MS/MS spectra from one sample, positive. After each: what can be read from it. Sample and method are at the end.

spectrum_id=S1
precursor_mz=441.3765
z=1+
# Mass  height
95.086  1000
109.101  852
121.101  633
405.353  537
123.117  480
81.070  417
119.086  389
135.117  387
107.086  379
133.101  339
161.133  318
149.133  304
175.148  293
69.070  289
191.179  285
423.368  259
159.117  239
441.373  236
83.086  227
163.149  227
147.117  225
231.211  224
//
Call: Candidate ion formulas, none certain: C27H53O2S+, score 0.63. If right, neutral C27H52O2S, [M+H]+. Assuming C27H53O2S+: main product ions: 423.368 C27H51OS+, 405.353 C27H49S+, 231.211 C17H27+, 191.179 C14H23+, 175.148 C13H19+, 163.149 C12H19+, 161.133 C12H17+, 159.117 C12H15+, 149.133 C11H17+, 147.117 C11H15+, 135.117 C10H15+, 133.101 C10H13+, 123.117 C9H15+, 121.101 C9H13+, 119.086 C9H11+, 109.101 C8H13+, 107.086 C8H11+, 95.086 C7H11+, 83.086 C6H11+, 81.070 C6H9+, 69.070 C5H9+. Precursor loses H2O to 423.368. Retention time: 318 s.

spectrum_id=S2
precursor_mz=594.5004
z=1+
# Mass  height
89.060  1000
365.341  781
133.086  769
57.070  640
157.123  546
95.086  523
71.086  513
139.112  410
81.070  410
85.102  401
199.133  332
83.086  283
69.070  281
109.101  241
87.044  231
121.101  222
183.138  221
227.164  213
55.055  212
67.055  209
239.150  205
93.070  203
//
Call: Small ions: 157.123 C9H17O2+, 121.101 C9H13+, 109.101 C8H13+, 95.086 C7H11+, 93.070 C7H9+, 89.060 C4H9O2+, 87.044 C4H7O2+, 85.102 C6H13+, 83.086 C6H11+, 81.070 C6H9+, 71.086 C5H11+, 69.070 C5H9+, 67.055 C5H7+, 57.070 C4H9+, 55.055 C4H7+. Possible markers: 89.060 (polyethylene glycol unit). Retention time: 325 s.

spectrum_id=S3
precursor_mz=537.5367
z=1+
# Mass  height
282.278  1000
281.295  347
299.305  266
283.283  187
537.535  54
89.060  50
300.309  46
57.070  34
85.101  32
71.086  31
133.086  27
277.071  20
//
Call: [M+H]+ of C34H68N2O2; a weak lead is N-[2-(hexadecanoylamino)ethyl]hexadecanamide, CCCCCCCCCCCCCCCC(=O)NCCNC(=O)CCCCCCCCCCCCCCC or something close to it. Confidence 0.67. Retention time: 323 s.
Fragment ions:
  537.535 precursor
  299.305 C18H39N2O+
  282.278 C18H36NO+
  281.295 C18H37N2+
Possible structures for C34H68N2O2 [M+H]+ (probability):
  N-[2-(hexadecanoylamino)ethyl]hexadecanamide, CCCCCCCCCCCCCCCC(=O)NCCNC(=O)CCCCCCCCCCCCCCC (0.67)
  not listed (0.33)

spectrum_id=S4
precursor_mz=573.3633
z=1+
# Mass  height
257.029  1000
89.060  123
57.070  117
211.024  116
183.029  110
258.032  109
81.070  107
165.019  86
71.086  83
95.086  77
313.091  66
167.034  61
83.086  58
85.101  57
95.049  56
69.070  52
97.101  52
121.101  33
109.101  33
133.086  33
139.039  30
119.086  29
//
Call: Small ions: 97.101 C7H13+, 95.086 C7H11+, 89.060 C4H9O2+, 85.101 C6H13+, 83.086 C6H11+, 81.070 C6H9+, 71.086 C5H11+, 69.070 C5H9+, 57.070 C4H9+. Retention time: 326 s.

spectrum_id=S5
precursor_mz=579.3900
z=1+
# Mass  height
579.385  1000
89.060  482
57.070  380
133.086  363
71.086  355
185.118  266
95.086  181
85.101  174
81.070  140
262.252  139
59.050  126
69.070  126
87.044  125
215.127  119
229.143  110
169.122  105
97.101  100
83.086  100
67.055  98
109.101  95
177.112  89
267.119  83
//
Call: Candidate ion formulas, none certain: C33H55O8+, score 0.52. If right, neutral C33H54O8, [M+H]+. Assuming C33H55O8+: assigned ions: 229.143 C12H21O4+, 215.127 C11H19O4+, 185.118 C10H17O3+, 169.122 C10H17O2+, 109.101 C8H13+, 97.101 C7H13+, 95.086 C7H11+, 87.044 C4H7O2+, 85.101 C6H13+, 83.086 C6H11+, 81.070 C6H9+, 71.086 C5H11+, 69.070 C5H9+, 67.055 C5H7+, 59.050 C3H7O+, 57.070 C4H9+. Retention time: 320 s.

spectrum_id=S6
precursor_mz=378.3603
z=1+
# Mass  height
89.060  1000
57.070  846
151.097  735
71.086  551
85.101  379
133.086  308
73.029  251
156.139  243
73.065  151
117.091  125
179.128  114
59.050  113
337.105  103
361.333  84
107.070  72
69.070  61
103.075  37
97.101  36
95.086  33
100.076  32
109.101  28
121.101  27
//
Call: Ion formula probably C21H48NO4+. This scan alone may not settle the call. Confidence 0.87. Retention time: 323 s.
Fragment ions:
  361.333 C21H45O4+ (loss of NH3)
  179.128 C8H19O4+ (loss of C13H29N)
  156.139 C9H18NO+
  151.097 C6H15O4+
  117.091 C6H13O2+
  107.070 C4H11O3+
  85.101 C6H13+
  73.065 C4H9O+
  73.029 C3H5O2+
  71.086 C5H11+
  69.070 C5H9+
  59.050 C3H7O+
  57.070 C4H9+

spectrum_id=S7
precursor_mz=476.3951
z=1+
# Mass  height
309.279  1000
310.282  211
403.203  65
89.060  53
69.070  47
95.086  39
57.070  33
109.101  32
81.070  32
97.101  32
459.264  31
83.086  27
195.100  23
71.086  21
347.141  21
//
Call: Composition C26H54NO6+; not identified further. Some main peaks are unassigned, so the spectrum may be mixed. Retention time: 322 s.

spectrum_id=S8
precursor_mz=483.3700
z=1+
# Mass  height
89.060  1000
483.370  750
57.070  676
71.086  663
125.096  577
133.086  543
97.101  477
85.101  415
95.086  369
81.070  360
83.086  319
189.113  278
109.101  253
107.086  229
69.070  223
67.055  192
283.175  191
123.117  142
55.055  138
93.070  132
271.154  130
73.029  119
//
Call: Ion formula probably C28H51O6+. Possibly formed in the source. Confidence 0.83. Retention time: 322 s.
Fragment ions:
  483.370 precursor
  271.154 C14H23O5+
  189.113 C9H17O4+
  125.096 C8H13O+
  123.117 C9H15+
  109.101 C8H13+
  107.086 C8H11+
  97.101 C7H13+
  95.086 C7H11+
  93.070 C7H9+
  85.101 C6H13+
  83.086 C6H11+
  81.070 C6H9+
  73.029 C3H5O2+
  71.086 C5H11+
  69.070 C5H9+
  67.055 C5H7+
  57.070 C4H9+
  55.055 C4H7+

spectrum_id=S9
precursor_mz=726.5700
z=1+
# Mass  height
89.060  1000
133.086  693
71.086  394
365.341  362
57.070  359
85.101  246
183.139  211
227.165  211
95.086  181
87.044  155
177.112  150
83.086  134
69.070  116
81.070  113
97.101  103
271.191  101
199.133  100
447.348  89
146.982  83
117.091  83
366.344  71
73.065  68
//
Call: Ion formula probably C38H80NO11+. This ion alone may not settle the call. Confidence 0.85. Retention time: 324 s.
Fragment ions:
  365.341 C24H45O2+
  271.191 C15H27O4+
  227.165 C13H23O3+
  199.133 C11H19O3+
  183.139 C11H19O2+
  117.091 C6H13O2+
  97.101 C7H13+
  95.086 C7H11+
  87.044 C4H7O2+
  85.101 C6H13+
  83.086 C6H11+
  81.070 C6H9+
  73.065 C4H9O+
  71.086 C5H11+
  69.070 C5H9+
  57.070 C4H9+

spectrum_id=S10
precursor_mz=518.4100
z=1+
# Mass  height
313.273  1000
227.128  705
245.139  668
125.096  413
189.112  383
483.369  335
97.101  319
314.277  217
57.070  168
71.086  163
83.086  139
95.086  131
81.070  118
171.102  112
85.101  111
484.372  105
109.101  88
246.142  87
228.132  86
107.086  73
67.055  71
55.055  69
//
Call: Ion formula probably C28H56NO7+. Retention time: 319 s.
Fragment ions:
  483.369 C28H51O6+ (loss of H2O + NH3)
  313.273 C19H37O3+
  245.139 C12H21O5+
  227.128 C12H19O4+
  189.112 C9H17O4+
  171.102 C9H15O3+
  125.096 C8H13O+
  109.101 C8H13+
  107.086 C8H11+
  97.101 C7H13+
  95.086 C7H11+
  85.101 C6H13+
  83.086 C6H11+
  81.070 C6H9+
  71.086 C5H11+
  67.055 C5H7+
  57.070 C4H9+
  55.055 C4H7+

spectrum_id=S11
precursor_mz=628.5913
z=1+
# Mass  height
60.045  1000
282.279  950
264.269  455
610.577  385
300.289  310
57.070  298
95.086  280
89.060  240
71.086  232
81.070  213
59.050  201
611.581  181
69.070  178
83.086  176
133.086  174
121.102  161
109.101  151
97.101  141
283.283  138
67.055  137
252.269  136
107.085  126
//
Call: Tentatively the lipid Cer 38:0;O4 (C38H77NO5, [M+H]+). This scan alone may not settle the call. Confidence 0.50. Retention time: 325 s.
Fragment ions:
  610.577 C38H76NO4+ (loss of H2O)
  300.289 C18H38NO2+
  282.279 C18H36NO+
  264.269 C18H34N+
  252.269 C17H34N+
  121.102 C9H13+
  109.101 C8H13+
  107.085 C8H11+
  97.101 C7H13+
  95.086 C7H11+
  83.086 C6H11+
  81.070 C6H9+
  71.086 C5H11+
  69.070 C5H9+
  67.055 C5H7+
  60.045 C2H6NO+
  59.050 C3H7O+
  57.070 C4H9+

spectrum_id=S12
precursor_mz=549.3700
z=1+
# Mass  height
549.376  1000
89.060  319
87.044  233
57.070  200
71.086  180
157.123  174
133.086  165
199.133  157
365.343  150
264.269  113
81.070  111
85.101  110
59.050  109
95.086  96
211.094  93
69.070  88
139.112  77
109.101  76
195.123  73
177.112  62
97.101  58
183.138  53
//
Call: Small ions: 109.101 C8H13+, 97.101 C7H13+, 95.086 C7H11+, 89.060 C4H9O2+, 87.044 C4H7O2+, 85.101 C6H13+, 81.070 C6H9+, 71.086 C5H11+, 69.070 C5H9+, 59.050 C3H7O+, 57.070 C4H9+. Possible markers: 89.060 (polyethylene glycol unit). Retention time: 323 s.

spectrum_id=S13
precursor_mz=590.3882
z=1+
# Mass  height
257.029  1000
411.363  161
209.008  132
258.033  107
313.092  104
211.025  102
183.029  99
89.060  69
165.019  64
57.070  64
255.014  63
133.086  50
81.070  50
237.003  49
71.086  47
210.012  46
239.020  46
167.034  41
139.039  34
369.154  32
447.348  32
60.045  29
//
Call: Small ions: 89.060 C4H9O2+, 81.070 C6H9+, 57.070 C4H9+. Retention time: 326 s.

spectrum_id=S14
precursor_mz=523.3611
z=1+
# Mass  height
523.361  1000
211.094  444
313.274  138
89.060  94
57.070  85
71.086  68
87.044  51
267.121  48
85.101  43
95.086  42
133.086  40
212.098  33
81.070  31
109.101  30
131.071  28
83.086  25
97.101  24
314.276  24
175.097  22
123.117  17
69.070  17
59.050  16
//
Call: Ion formula probably C28H52NaO7+. Retention time: 319 s.
Fragment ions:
  523.361 precursor
  313.274 C19H37O3+
  267.121 C12H20NaO5+
  211.094 C9H16NaO4+
  175.097 C8H15O4+
  131.071 C6H11O3+
  109.101 C8H13+
  97.101 C7H13+
  95.086 C7H11+
  87.044 C4H7O2+
  85.101 C6H13+
  83.086 C6H11+
  81.070 C6H9+
  71.086 C5H11+
  57.070 C4H9+

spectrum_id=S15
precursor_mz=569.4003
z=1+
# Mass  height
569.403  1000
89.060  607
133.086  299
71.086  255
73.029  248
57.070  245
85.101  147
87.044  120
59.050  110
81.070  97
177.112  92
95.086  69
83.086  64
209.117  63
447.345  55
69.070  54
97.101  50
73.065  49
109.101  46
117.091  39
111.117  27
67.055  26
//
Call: Ion formula probably C30H58NaO8+. This ion alone may not settle the call. Confidence 0.66. Retention time: 321 s.
Fragment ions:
  569.403 precursor
  209.117 C12H17O3+
  117.091 C6H13O2+
  111.117 C8H15+
  109.101 C8H13+
  97.101 C7H13+
  95.086 C7H11+
  87.044 C4H7O2+
  85.101 C6H13+
  83.086 C6H11+
  81.070 C6H9+
  73.065 C4H9O+
  73.029 C3H5O2+
  71.086 C5H11+
  69.070 C5H9+
  67.055 C5H7+
  59.050 C3H7O+
  57.070 C4H9+

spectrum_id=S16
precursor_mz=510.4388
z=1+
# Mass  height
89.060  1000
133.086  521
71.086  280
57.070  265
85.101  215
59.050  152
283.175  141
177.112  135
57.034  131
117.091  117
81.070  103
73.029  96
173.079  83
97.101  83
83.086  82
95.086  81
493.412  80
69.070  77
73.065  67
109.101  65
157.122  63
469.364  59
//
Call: [M+NH4]+ of C27H56O7; a weak lead is CCCCCCCCCCCCCCCOCCOCCOCCOCCOCCOCCO or something close to it. Confidence 0.61. Retention time: 321 s.
Fragment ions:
  493.412 C27H57O7+ (loss of NH3)
  283.175 C12H27O7+
  157.122 C9H17O2+
  117.091 C6H13O2+
  109.101 C8H13+
  97.101 C7H13+
  95.086 C7H11+
  85.101 C6H13+
  83.086 C6H11+
  81.070 C6H9+
  73.065 C4H9O+
  73.029 C3H5O2+
  71.086 C5H11+
  69.070 C5H9+
  59.050 C3H7O+
  57.070 C4H9+
  57.034 C3H5O+
Possible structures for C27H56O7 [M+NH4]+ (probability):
  CCCCCCCCCCCCCCCOCCOCCOCCOCCOCCOCCO (0.61)
  not listed (0.39)

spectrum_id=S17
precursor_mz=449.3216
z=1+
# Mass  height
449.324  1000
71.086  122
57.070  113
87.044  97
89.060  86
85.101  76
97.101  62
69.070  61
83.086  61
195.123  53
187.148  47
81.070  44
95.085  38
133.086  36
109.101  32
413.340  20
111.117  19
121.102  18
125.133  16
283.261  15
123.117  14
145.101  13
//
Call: Ion formula probably C25H46NaO5+. This scan alone may not settle the call. Confidence 0.67. Retention time: 325 s.
Fragment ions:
  449.324 precursor
  195.123 C8H19O5+
  187.148 C14H19+
  145.101 C11H13+
  125.133 C9H17+
  123.117 C9H15+
  121.102 C9H13+
  111.117 C8H15+
  109.101 C8H13+
  97.101 C7H13+
  95.085 C7H11+
  87.044 C4H7O2+
  85.101 C6H13+
  83.086 C6H11+
  81.070 C6H9+
  71.086 C5H11+
  69.070 C5H9+
  57.070 C4H9+

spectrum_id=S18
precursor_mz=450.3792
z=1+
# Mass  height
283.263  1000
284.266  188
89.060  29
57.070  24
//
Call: Composition C24H52NO6+; not identified further. Some main peaks are unassigned, so the spectrum may be mixed. Retention time: 318 s.

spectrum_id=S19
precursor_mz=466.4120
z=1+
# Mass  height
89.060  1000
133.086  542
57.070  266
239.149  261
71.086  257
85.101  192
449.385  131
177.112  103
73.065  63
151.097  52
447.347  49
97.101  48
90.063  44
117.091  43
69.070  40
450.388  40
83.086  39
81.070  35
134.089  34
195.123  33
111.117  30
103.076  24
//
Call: [M+NH4]+ of C25H52O6; a weak lead is CCCCCCCCCCCCCCCOCCOCCOCCOCCOCCO or something close to it. Confidence 0.55. Retention time: 320 s.
Fragment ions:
  449.385 C25H53O6+ (loss of NH3)
  239.149 C10H23O6+
  151.097 C6H15O4+
  117.091 C6H13O2+
  97.101 C7H13+
  85.101 C6H13+
  73.065 C4H9O+
  71.086 C5H11+
  69.070 C5H9+
  57.070 C4H9+
Possible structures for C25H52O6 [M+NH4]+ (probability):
  CCCCCCCCCCCCCCCOCCOCCOCCOCCOCCO (0.55)
  not listed (0.45)

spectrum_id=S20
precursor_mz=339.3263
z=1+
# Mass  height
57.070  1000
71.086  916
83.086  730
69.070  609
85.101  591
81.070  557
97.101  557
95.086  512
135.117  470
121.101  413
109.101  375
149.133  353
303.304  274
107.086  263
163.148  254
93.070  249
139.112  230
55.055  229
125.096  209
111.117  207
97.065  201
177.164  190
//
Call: [M+H-H2O]+ of C22H44O3; a weak lead is 8-hydroxydocosanoic acid, CCCCCCCCCCCCCCC(O)CCCCCCC(=O)O or something close to it. Confidence 0.51. Retention time: 317 s.
Fragment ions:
  303.304 C22H39+ (loss of 2 H2O)
  177.164 C13H21+ (loss of C9H22O2)
  163.148 C12H19+ (loss of C10H24O2)
  149.133 C11H17+ (loss of C11H26O2)
  139.112 C9H15O+
  135.117 C10H15+
  125.096 C8H13O+
  121.101 C9H13+
  111.117 C8H15+
  109.101 C8H13+
  107.086 C8H11+
  97.101 C7H13+
  97.065 C6H9O+
  95.086 C7H11+
  93.070 C7H9+
  85.101 C6H13+
  83.086 C6H11+
  81.070 C6H9+
  71.086 C5H11+
  69.070 C5H9+
  57.070 C4H9+
  55.055 C4H7+

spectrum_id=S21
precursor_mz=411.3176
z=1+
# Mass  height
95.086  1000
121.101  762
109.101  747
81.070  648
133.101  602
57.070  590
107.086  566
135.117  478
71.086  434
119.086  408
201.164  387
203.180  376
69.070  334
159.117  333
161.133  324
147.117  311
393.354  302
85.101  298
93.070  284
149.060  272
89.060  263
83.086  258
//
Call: Small ions: 161.133 C12H17+, 159.117 C12H15+, 147.117 C11H15+, 135.117 C10H15+, 133.101 C10H13+, 121.101 C9H13+, 119.086 C9H11+, 109.101 C8H13+, 107.086 C8H11+, 95.086 C7H11+, 93.070 C7H9+, 89.060 C4H9O2+, 85.101 C6H13+, 83.086 C6H11+, 81.070 C6H9+, 71.086 C5H11+, 69.070 C5H9+, 57.070 C4H9+. Possible markers: 89.060 (polyethylene glycol unit). Retention time: 319 s.

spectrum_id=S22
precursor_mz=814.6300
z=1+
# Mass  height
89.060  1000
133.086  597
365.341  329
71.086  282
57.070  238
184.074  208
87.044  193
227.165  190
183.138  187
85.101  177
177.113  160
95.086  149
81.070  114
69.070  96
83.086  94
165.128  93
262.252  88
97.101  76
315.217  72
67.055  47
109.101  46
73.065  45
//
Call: C42H88NO13+; most likely C42H84O13 as [M+NH4]+. No structure assigned. This scan alone may not settle the call. Confidence 0.72. Retention time: 326 s.
Fragment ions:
  365.341 C24H45O2+
  315.217 C17H31O5+
  262.252 C18H32N+
  227.165 C13H23O3+
  184.074 C9H12O4+•
  183.138 C11H19O2+
  177.113 C8H17O4+
  165.128 C11H17O+
  133.086 C6H13O3+
  109.101 C8H13+
  97.101 C7H13+
  95.086 C7H11+
  89.060 C4H9O2+
  87.044 C4H7O2+
  85.101 C6H13+
  83.086 C6H11+
  81.070 C6H9+
  73.065 C4H9O+
  71.086 C5H11+
  69.070 C5H9+
  67.055 C5H7+
  57.070 C4H9+
Possible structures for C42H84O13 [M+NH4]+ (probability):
  CCCCCCCCC=CCCCCCCCCOCCOCCOCCOCCOCCOCCOCCOCCOCCOCCOCCOCCO (in silico) (0.10)
  not listed (0.90)

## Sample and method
Organism or sample type: Homo sapiens
Mass spectrometer: Q Exactive
Method: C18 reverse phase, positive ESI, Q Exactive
Extract: ethanol-water (9:1)
Time: day 1
Material: feces
